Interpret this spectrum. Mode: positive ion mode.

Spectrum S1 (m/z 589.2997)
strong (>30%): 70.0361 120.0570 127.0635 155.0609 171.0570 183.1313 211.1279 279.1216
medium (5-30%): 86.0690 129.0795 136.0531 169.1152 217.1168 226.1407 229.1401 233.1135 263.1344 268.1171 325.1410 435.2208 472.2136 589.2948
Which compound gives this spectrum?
Small ions: 155.0609 C10H7N2+. Retention time: 3.0 min.

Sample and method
Source given for the study: Skin microbe isolates
Instrument: impact HD
Study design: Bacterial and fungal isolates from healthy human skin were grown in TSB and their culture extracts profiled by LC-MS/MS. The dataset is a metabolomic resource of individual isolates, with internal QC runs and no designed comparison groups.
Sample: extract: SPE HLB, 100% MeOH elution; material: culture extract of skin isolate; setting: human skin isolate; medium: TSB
Project: Human Skin Microbiome Isolates
MassIVE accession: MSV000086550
